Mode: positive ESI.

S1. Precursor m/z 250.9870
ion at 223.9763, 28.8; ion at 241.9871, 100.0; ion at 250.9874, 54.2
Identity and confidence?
Reads as inorganic or metal-containing ion. Estimated probability 0.80. Eluted at 5386 s.

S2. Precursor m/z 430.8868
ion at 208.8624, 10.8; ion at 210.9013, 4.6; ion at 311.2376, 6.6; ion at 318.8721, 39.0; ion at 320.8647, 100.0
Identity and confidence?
Reads as inorganic or metal-containing ion. Estimated probability 0.80. Eluted at 5392 s.

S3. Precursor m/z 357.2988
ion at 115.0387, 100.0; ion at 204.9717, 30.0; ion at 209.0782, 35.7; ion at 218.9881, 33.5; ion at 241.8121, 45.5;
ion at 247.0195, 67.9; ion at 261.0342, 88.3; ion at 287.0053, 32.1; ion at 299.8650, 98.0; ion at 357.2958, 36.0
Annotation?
Likely formula C21H40O4 ([M+H]+, ion C21H41O4+). Eluted at 5393 s.

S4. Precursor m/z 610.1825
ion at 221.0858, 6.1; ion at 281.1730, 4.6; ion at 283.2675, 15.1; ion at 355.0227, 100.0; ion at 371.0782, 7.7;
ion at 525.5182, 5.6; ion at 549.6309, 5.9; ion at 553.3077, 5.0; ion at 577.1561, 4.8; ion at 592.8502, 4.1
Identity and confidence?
Reads as siloxane background ion. A better scan would help confirm this. Estimated probability 0.93. Eluted at 5395 s.

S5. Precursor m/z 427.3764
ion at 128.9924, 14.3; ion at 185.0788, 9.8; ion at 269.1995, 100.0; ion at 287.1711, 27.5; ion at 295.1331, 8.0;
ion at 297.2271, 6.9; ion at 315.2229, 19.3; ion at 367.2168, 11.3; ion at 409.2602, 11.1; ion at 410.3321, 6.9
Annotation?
Ion formula C26H51O4+; adduct and structure open. A better scan would help confirm this. Much of the strong signal is not assigned to this ion. Eluted at 5396 s.

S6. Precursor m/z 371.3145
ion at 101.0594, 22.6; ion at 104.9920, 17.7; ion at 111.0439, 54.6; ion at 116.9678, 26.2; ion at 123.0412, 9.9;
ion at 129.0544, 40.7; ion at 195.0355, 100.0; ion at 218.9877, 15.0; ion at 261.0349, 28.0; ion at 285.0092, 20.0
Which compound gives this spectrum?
Ion formula C22H43O4+; adduct and structure open. Eluted at 5397 s.

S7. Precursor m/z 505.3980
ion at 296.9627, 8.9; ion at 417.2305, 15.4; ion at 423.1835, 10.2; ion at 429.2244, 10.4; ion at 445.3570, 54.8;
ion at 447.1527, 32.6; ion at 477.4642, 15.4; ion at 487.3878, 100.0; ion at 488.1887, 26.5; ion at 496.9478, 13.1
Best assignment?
Ion formula probably C30H53N2O4+. Eluted at 5401 s.

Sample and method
Sample origin: Mus musculus
MS platform: LTQ Orbitrap Velos
Extract: MPLEx chloroform/methanol, lipid phase
Treatment: wild-type West Nile virus
Method: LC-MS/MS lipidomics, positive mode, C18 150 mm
Material: brain cortex
Time: 4 days
Strain: C57BL/6J
Project: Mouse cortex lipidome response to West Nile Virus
